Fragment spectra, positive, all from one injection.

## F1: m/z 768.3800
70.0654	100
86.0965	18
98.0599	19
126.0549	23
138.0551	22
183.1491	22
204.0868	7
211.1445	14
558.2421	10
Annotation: Low-mass fragments fit 138.0551 C7H8NO2+, 126.0549 C6H8NO2+, 98.0599 C5H8NO+, 86.0965 C5H12N+, 70.0654 C4H8N+. Often a marker: 86.0965 (leucine or isoleucine immonium), 70.0654 (proline immonium); isomers are possible. No confident formula. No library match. RT = 2.0 min

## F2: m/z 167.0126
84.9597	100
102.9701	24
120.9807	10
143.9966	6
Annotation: Likely inorganic or metal-containing ion. RT = 2.0 min

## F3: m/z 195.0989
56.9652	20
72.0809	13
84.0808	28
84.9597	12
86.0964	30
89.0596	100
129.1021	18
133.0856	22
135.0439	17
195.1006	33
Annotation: Low-mass fragments fit 129.1021 C6H13N2O+, 89.0596 C4H9O2+, 86.0964 C5H12N+, 84.0808 C5H10N+, 72.0809 C4H10N+. Often a marker: 89.0596 (polyethylene glycol unit), 86.0964 (leucine or isoleucine immonium), 84.0808 (lysine or pipecolate immonium); isomers are possible. No confident formula. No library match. RT = 2.1 min

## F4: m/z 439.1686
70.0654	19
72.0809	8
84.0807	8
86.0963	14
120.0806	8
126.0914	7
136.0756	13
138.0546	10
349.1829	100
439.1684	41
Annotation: Low-mass fragments fit 138.0546 C7H8NO2+, 136.0756 C8H10NO+, 126.0914 C7H12NO+, 120.0806 C8H10N+, 86.0963 C5H12N+, 84.0807 C5H10N+, 72.0809 C4H10N+, 70.0654 C4H8N+. Often a marker: 70.0654 (proline immonium); isomers are possible. No confident formula. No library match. RT = 2.1 min

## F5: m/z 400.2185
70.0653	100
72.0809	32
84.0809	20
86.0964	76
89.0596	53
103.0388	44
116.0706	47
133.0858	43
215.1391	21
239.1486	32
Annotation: Best ion formula, uncertain: C17H30N5O6+. RT = 2.1 min

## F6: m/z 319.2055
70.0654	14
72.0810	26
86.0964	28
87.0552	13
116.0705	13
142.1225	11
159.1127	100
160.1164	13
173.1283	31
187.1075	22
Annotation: Low-mass fragments fit 173.1283 C8H17N2O2+, 159.1127 C7H15N2O2+, 142.1225 C8H16NO+, 116.0705 C5H10NO2+, 87.0552 C3H7N2O+, 86.0964 C5H12N+, 72.0810 C4H10N+, 70.0654 C4H8N+. Often a marker: 86.0964 (leucine or isoleucine immonium); isomers are possible. No confident formula. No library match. RT = 2.1 min

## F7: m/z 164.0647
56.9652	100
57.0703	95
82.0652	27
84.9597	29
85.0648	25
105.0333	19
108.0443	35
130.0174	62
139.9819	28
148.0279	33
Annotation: No confident formula. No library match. RT = 2.1 min

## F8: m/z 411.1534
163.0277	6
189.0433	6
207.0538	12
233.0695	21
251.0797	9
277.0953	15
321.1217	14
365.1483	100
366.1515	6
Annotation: Mass differences fit CH2O2 to 365.1483. Ranked ion formulas (unconfirmed): C14H27N4O8S+ (93% of fragment height). If right, neutral C14H26N4O8S, [M+H]+. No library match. RT = 2.1 min

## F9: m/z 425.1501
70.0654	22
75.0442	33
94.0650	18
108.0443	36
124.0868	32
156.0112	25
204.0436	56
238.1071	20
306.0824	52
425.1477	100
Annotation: Ion C18H25N4O6S+, likely [M+H]+ of C18H24N4O6S; structure open. RT = 2.1 min.
Possible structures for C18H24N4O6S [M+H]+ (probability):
Cc1cc(C)nc(NS(=O)(=O)c2ccc(NC3OC(C)C(O)C(O)C3O)cc2)n1 (in silico) 0.21
none of these 0.79

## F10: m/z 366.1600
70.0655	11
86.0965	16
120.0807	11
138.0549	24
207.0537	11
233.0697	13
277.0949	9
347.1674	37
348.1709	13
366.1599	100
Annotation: Low-mass fragments fit 138.0549 C7H8NO2+, 120.0807 C8H10N+, 86.0965 C5H12N+, 70.0655 C4H8N+. Often a marker: 120.0807 (phenylalanine immonium), 86.0965 (leucine or isoleucine immonium), 70.0655 (proline immonium); isomers are possible. No confident formula. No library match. RT = 2.1 min

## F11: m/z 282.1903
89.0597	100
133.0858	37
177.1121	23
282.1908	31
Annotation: Likely 18-Crown-6, C1COCCOCCOCCOCCOCCO1 (C12H24O6, [M+NH4]+). Likely class: Organooxygen compounds. RT = 2.2 min.
Possible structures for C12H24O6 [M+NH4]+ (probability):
18-Crown-6, C1COCCOCCOCCOCCOCCO1 0.79
none of these 0.21

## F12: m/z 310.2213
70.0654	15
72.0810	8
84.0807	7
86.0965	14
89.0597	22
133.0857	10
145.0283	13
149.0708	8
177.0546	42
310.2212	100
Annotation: Best ion formula, uncertain: C14H32NO6+. This scan alone may not settle the call. RT = 2.2 min

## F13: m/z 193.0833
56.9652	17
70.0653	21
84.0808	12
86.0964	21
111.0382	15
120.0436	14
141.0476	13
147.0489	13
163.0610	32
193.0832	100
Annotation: Low-mass fragments fit 86.0964 C5H12N+, 84.0808 C5H10N+, 70.0653 C4H8N+. Often a marker: 86.0964 (leucine or isoleucine immonium), 84.0808 (lysine or pipecolate immonium), 70.0653 (proline immonium); isomers are possible. No confident formula. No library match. RT = 2.2 min

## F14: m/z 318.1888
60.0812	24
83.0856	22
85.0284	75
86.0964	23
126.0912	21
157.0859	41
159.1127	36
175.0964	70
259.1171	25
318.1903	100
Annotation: Ion C15H28NO6+, likely [M+H]+ of C15H27NO6; structure open. RT = 2.3 min

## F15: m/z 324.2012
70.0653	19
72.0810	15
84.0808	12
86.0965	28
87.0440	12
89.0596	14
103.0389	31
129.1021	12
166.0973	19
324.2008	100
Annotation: Best ion formula, uncertain: C14H30NO7+. This ion alone may not settle the call. RT = 2.3 min

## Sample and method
Source: Homo sapiens
MS platform: Q Exactive
Study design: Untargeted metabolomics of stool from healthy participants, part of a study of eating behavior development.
Method: C18 RP-UHPLC, Q Exactive, positive mode
Clinical group: healthy
Extract: ethanol-water (9:1)
Material: stool
Data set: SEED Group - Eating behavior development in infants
